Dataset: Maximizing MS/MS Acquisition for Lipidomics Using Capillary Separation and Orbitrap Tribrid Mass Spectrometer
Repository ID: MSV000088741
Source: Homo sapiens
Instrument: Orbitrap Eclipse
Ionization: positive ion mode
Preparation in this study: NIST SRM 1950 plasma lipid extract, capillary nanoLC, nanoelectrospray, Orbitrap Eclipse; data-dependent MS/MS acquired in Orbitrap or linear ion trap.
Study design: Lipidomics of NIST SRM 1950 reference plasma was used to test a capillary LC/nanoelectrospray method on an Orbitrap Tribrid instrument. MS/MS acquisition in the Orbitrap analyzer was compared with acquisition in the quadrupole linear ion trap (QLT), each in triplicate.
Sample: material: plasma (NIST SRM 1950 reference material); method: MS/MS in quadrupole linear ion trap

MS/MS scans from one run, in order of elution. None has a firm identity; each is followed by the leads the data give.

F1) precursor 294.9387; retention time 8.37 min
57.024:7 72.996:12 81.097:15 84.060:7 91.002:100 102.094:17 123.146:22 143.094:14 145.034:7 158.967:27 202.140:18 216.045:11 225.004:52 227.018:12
Likely salt cluster ion: C4O4F6Na3+. This scan alone may not settle the call.

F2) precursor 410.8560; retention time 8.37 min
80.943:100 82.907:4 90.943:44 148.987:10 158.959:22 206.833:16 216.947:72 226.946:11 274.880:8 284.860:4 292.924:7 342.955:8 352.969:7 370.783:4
Reads as inorganic or metal-containing ion.

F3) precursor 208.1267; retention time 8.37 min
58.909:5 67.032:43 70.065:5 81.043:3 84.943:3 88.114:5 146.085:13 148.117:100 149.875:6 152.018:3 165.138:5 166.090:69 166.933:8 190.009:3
Not annotated.

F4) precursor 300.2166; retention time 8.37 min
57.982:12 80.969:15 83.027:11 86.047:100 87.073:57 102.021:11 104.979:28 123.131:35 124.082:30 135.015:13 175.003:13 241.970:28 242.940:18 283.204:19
The ion is C16H30NO4+. This scan alone may not settle the call. Much of the strong signal is not assigned to this ion.

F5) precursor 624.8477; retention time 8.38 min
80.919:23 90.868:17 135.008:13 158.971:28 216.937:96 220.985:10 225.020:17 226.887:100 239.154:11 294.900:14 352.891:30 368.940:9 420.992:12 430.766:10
Reads as inorganic or metal-containing ion.

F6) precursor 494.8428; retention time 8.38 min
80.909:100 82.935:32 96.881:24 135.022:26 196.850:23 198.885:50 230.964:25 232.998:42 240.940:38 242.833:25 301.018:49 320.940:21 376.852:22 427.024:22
Reads as inorganic or metal-containing ion.

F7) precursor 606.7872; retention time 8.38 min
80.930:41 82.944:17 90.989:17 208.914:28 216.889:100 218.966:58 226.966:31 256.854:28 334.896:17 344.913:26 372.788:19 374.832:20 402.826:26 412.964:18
Reads as inorganic or metal-containing ion.

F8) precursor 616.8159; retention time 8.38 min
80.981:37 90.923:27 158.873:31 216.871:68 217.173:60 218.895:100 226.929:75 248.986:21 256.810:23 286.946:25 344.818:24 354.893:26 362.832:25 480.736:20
Reads as inorganic or metal-containing ion.

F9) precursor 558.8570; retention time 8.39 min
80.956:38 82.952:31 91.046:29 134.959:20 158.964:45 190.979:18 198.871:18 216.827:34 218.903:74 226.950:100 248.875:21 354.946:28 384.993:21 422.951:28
Reads as inorganic or metal-containing ion.

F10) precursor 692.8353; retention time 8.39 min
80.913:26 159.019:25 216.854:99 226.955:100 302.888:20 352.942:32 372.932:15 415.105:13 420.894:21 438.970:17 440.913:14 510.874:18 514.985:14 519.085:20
Reads as inorganic or metal-containing ion.

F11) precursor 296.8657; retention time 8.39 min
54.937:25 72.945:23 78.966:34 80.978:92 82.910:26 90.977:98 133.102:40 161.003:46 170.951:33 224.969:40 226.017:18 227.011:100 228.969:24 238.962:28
Reads as inorganic or metal-containing ion.

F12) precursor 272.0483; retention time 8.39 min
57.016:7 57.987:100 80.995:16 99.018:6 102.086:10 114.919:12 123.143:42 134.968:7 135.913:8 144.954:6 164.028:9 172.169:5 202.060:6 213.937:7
Unassigned.

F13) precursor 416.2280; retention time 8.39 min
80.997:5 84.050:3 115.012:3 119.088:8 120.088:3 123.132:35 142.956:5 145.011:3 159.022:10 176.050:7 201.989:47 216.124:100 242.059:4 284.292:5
The ion is C20H34NO8+. This scan alone may not settle the call.

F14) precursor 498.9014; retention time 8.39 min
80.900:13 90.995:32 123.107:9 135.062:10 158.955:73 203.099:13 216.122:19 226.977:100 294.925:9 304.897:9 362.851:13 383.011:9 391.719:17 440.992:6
Likely salt cluster ion: C7H3O10F6Na6+. This scan alone may not settle the call.

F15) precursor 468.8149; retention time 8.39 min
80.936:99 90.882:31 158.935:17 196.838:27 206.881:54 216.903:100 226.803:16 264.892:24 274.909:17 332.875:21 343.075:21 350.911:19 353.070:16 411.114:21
Reads as inorganic or metal-containing ion.

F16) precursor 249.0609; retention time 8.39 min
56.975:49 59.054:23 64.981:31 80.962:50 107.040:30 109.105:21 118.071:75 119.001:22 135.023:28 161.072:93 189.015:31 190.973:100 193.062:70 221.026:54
Unassigned.

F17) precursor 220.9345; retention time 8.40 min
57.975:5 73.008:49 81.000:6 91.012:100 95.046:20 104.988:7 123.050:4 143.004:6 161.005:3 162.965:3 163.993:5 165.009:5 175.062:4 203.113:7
Reads as siloxane background ion. This scan alone may not settle the call.

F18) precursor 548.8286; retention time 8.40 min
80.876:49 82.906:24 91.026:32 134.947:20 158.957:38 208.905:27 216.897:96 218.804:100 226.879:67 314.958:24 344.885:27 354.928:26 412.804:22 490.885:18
Reads as inorganic or metal-containing ion.

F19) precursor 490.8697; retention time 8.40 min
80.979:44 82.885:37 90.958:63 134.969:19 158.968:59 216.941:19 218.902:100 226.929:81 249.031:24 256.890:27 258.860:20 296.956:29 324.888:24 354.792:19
Reads as inorganic or metal-containing ion. This scan alone may not settle the call.

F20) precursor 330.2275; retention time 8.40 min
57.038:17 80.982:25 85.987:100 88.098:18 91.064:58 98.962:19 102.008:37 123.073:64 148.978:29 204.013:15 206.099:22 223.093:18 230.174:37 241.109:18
Best ion formula, uncertain: C17H32NO5+.

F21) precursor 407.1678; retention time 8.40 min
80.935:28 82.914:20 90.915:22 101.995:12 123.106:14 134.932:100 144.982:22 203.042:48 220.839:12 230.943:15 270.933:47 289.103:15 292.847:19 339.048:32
Best ion formula, uncertain: C19H28NaO8+. Another ion of the same compound would help confirm this. Much of the strong signal is not assigned to this ion.

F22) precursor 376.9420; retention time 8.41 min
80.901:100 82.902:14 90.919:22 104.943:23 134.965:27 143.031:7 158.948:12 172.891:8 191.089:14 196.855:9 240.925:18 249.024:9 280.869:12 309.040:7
Reads as inorganic or metal-containing ion.

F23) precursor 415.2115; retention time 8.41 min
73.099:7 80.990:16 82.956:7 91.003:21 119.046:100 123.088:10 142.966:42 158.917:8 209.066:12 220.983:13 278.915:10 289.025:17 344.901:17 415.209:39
Best ion formula, uncertain: C24H31O6+. This scan alone may not settle the call. Much of the strong signal is not assigned to this ion.

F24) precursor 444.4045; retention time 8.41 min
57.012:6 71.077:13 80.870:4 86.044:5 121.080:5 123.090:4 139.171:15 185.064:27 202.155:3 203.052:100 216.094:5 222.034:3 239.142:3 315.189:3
Best ion formula, uncertain: C26H54NO4+. This scan alone may not settle the call. Much of the strong signal is not assigned to this ion.

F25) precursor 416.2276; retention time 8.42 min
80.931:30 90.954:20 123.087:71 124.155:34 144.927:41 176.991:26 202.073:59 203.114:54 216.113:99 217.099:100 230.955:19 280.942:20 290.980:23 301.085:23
The ion is C20H34NO8+. This scan alone may not settle the call. Much of the strong signal is not assigned to this ion.

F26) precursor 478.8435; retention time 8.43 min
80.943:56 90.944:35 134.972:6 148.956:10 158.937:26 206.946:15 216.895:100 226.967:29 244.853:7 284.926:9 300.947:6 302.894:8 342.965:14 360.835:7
Reads as inorganic or metal-containing ion.

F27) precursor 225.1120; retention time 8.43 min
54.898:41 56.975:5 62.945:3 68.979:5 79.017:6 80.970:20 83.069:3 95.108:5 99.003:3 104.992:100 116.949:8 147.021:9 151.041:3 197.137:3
The ion is C12H17O4+. This scan alone may not settle the call. Much of the strong signal is not assigned to this ion.

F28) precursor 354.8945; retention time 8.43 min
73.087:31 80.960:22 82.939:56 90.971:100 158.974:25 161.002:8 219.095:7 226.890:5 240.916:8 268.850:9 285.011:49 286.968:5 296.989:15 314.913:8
Reads as inorganic or metal-containing ion.

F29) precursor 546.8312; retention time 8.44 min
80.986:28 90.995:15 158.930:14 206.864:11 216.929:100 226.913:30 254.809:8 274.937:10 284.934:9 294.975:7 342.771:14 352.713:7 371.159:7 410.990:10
Reads as inorganic or metal-containing ion.
